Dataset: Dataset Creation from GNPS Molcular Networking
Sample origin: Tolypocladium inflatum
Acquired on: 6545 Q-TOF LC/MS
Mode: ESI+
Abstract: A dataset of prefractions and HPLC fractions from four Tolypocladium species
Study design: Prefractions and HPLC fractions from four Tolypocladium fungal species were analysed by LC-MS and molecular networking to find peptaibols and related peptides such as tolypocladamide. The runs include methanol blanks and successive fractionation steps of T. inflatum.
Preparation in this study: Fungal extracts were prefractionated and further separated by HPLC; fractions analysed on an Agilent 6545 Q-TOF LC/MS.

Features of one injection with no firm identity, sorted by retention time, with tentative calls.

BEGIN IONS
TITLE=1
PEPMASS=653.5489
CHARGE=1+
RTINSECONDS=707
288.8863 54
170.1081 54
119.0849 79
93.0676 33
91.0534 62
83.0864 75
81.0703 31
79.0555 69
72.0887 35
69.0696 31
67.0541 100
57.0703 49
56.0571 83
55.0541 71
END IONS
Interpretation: Tentative composition C43H73O4+.
Peaks:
- 170.1081 = C13H14+•
- 119.0849 = C9H11+
- 91.0534 = C7H7+
- 83.0864 = C6H11+
- 81.0703 = C6H9+
- 69.0696 = C5H9+
- 67.0541 = C5H7+
- 57.0703 = C4H9+
- 55.0541 = C4H7+

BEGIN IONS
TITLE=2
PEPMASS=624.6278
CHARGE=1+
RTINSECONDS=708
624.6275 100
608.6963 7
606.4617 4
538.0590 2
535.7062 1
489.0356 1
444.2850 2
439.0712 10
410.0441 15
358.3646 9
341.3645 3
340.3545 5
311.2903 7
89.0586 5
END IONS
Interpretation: Composition C40H82NO3+; not identified further. A better scan would help confirm this.

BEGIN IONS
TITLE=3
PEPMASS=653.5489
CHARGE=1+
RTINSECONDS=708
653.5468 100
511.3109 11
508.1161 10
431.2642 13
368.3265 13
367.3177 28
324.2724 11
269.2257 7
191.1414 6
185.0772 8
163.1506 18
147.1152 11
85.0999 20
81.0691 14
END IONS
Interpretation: Tentative composition C43H73O4+.

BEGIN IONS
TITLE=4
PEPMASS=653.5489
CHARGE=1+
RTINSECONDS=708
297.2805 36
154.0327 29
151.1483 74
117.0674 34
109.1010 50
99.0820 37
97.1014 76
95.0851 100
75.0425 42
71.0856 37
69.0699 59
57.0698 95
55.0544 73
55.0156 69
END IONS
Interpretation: Tentative composition C43H73O4+.
Peaks:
- 151.1483 = C11H19+
- 109.1010 = C8H13+
- 97.1014 = C7H13+
- 95.0851 = C7H11+
- 71.0856 = C5H11+
- 69.0699 = C5H9+
- 57.0698 = C4H9+
- 55.0544 = C4H7+

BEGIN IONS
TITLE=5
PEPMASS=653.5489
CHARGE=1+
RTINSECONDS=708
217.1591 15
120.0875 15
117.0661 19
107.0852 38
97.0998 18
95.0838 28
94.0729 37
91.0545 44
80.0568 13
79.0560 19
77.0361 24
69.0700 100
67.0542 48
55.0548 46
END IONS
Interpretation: Tentative composition C43H73O4+.
Peaks:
- 217.1591 = C15H21O+
- 107.0852 = C8H11+
- 91.0545 = C7H7+
- 69.0700 = C5H9+
- 67.0542 = C5H7+
- 55.0548 = C4H7+

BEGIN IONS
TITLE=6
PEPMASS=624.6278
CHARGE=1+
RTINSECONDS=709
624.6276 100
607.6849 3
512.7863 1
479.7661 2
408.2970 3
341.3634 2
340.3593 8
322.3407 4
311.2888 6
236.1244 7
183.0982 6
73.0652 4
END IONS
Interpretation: Tentative composition C40H82NO3+.

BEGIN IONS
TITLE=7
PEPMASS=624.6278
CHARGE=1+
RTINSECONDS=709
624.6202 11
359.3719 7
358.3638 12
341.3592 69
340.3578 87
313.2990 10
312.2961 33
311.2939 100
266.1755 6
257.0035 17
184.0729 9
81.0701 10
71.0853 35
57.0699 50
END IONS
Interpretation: [M+H]+ of C40H81NO3; a weak lead is 2-[2-hydroxyethyl(octadecyl)amino]ethyl octadecanoate, CCCCCCCCCCCCCCCCCCN(CCO)CCOC(=O)CCCCCCCCCCCCCCCCC or something close to it.
Peaks:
- 340.3578 = C22H46NO+
- 311.2939 = C20H39O2+
- 81.0701 = C6H9+
- 71.0853 = C5H11+
- 57.0699 = C4H9+
Candidates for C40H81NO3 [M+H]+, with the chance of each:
- 2-[2-hydroxyethyl(octadecyl)amino]ethyl octadecanoate, CCCCCCCCCCCCCCCCCCN(CCO)CCOC(=O)CCCCCCCCCCCCCCCCC, p=0.39
- other, p=0.61

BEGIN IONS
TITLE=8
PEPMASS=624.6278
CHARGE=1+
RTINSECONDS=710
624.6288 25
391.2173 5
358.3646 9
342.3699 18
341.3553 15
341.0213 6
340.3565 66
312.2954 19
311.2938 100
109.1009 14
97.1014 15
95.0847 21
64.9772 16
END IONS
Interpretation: [M+H]+ of C40H81NO3; a weak lead is 2-[2-hydroxyethyl(octadecyl)amino]ethyl octadecanoate, CCCCCCCCCCCCCCCCCCN(CCO)CCOC(=O)CCCCCCCCCCCCCCCCC or something close to it. Class: Fatty Acyls.
Peaks:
- 624.6288 = C40H82NO3+ precursor
- 340.3565 = C22H46NO+
- 311.2938 = C20H39O2+
- 109.1009 = C8H13+
- 97.1014 = C7H13+
- 95.0847 = C7H11+
Candidates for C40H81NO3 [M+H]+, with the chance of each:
- 2-[2-hydroxyethyl(octadecyl)amino]ethyl octadecanoate, CCCCCCCCCCCCCCCCCCN(CCO)CCOC(=O)CCCCCCCCCCCCCCCCC, p=0.39
- other, p=0.61

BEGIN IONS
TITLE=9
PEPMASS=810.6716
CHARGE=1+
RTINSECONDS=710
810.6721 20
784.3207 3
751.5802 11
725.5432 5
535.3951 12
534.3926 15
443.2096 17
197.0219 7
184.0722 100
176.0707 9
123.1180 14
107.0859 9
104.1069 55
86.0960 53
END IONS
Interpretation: Small ions: 107.0859 C8H11+, 104.1069 C5H14NO+, 86.0960 C5H12N+.

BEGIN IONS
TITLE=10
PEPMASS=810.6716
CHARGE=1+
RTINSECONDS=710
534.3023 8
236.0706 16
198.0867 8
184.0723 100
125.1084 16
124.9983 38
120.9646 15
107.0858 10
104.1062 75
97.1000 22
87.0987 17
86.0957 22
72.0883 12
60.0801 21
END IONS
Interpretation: Small ions: 107.0858 C8H11+, 104.1062 C5H14NO+, 97.1000 C7H13+, 86.0957 C5H12N+, 60.0801 C3H10N+.

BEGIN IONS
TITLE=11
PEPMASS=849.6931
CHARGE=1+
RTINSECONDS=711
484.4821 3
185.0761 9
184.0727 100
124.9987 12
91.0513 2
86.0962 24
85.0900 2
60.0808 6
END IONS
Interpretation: Small ions: 86.0962 C5H12N+, 60.0808 C3H10N+.

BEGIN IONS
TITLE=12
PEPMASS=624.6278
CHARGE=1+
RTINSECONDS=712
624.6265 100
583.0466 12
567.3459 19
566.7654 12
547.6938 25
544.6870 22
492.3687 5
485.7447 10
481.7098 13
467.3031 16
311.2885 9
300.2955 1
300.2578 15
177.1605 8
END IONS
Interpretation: Tentative composition C40H82NO3+. A better scan would help confirm this. Much of the strong signal is not assigned to this ion.

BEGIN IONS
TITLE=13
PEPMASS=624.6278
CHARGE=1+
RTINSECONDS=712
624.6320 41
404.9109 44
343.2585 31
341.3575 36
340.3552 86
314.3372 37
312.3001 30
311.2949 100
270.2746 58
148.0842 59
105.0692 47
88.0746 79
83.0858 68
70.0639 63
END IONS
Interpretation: Tentative composition C40H82NO3+.

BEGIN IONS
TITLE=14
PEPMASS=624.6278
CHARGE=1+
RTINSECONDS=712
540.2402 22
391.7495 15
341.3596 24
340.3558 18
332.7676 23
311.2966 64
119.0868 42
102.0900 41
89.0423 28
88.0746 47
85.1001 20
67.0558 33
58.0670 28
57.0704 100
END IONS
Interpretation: Tentative composition C40H82NO3+.

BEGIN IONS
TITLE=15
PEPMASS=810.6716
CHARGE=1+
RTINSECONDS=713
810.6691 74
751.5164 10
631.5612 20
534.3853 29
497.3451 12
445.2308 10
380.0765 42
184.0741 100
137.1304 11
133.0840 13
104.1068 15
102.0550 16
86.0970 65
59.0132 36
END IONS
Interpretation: Small ions: 104.1068 C5H14NO+, 102.0550 C4H8NO2+, 86.0970 C5H12N+, 59.0132 C2H3O2+.

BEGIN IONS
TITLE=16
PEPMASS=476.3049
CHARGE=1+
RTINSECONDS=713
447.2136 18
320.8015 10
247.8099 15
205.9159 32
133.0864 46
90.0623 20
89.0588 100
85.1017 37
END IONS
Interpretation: Likely decaethylene glycol, OCCOCCOCCOCCOCCOCCOCCOCCOCCOCCO (C20H42O11, [M+NH4]+). Class: Organooxygen compounds.
Peaks:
- 133.0864 = C6H13O3+
- 89.0588 = C4H9O2+
- 85.1017 = C6H13+
Candidates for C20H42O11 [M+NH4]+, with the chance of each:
- decaethylene glycol, OCCOCCOCCOCCOCCOCCOCCOCCOCCOCCO, p=0.83
- other, p=0.17

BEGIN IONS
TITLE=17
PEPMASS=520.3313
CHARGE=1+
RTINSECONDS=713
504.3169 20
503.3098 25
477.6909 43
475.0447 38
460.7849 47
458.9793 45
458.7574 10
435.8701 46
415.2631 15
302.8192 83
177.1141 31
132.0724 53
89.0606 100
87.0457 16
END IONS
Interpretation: Tentative composition C22H50NO12+. Much of the strong signal is not assigned to this ion.

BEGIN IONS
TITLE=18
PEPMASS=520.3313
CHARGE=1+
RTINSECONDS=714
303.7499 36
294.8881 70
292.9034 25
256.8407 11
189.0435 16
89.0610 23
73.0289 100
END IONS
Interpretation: Tentatively undecaethylene glycol, OCCOCCOCCOCCOCCOCCOCCOCCOCCOCCOCCO (C22H46O12, [M+NH4]+). Much of the strong signal is not assigned to this ion.

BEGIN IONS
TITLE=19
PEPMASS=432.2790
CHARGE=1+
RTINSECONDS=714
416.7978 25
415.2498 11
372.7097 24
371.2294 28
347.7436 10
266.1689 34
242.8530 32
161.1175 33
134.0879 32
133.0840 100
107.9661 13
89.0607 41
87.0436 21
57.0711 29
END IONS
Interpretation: Tentative composition C18H42NO10+. A better scan would help confirm this. Much of the strong signal is not assigned to this ion.

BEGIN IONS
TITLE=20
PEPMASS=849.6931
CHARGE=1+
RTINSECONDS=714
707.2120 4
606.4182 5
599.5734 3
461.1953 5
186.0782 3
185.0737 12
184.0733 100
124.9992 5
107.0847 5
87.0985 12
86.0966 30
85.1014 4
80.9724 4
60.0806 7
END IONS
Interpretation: Small ions: 86.0966 C5H12N+, 60.0806 C3H10N+.

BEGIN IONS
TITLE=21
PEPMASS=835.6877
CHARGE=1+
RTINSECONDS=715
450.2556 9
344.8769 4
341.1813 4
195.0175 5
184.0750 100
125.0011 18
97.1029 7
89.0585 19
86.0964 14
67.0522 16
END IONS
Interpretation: Tentative composition C46H96N2O8P+.
Peaks:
- 341.1813 = C13H30N2O6P+
- 184.0750 = C12H10NO+
- 86.0964 = C5H12N+

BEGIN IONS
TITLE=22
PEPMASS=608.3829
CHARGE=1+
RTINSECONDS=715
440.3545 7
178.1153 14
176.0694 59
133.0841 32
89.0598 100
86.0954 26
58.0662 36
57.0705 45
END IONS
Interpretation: Tentative composition C26H58NO14+.
Peaks:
- 176.0694 = C10H10NO2+
- 89.0598 = C4H9O2+
- 57.0705 = C4H9+

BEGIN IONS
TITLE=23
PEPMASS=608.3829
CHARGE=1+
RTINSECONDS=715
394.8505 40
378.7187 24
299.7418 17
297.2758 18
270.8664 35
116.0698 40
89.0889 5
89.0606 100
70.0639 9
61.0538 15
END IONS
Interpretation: Tentative composition C26H58NO14+. A better scan would help confirm this. Much of the strong signal is not assigned to this ion.

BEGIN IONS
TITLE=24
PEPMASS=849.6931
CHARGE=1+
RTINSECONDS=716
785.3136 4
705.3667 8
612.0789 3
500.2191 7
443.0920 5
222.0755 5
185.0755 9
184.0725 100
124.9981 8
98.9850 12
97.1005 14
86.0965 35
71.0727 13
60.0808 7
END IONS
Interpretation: Small ions: 97.1005 C7H13+, 86.0965 C5H12N+, 60.0808 C3H10N+.

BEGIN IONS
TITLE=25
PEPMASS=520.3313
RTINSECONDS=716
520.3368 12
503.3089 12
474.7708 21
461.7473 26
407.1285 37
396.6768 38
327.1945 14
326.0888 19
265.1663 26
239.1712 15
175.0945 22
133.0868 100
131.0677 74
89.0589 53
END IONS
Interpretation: Tentative composition C22H50NO12+. Much of the strong signal is not assigned to this ion.

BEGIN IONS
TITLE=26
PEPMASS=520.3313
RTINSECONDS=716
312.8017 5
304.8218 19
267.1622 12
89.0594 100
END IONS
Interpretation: Tentatively undecaethylene glycol, OCCOCCOCCOCCOCCOCCOCCOCCOCCOCCOCCO (C22H46O12, [M+NH4]+).
Peaks:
- 267.1622 = C18H21NO+•
- 89.0594 = C4H9O2+
Candidates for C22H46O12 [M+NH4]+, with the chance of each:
- undecaethylene glycol, OCCOCCOCCOCCOCCOCCOCCOCCOCCOCCOCCO, p=0.65
- other, p=0.35

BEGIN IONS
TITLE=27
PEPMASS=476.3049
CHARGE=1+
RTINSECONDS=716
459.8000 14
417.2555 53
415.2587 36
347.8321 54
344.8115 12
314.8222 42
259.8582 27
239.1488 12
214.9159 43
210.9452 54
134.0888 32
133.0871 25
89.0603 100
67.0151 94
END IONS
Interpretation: Likely decaethylene glycol, OCCOCCOCCOCCOCCOCCOCCOCCOCCOCCO (C20H42O11, [M+NH4]+). Much of the strong signal is not assigned to this ion.

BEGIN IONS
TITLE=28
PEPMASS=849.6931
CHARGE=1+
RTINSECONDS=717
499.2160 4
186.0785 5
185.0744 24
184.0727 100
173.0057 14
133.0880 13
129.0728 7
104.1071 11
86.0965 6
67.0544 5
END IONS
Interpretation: Small ions: 104.1071 C5H14NO+, 86.0965 C5H12N+, 67.0544 C5H7+.

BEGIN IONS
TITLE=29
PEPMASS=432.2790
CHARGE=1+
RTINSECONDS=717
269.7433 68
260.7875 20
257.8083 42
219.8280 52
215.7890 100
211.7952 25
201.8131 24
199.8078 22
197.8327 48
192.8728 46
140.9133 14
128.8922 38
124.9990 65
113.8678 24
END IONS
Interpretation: Composition C18H42NO10+; not identified further. A better scan would help confirm this. Much of the strong signal is not assigned to this ion.
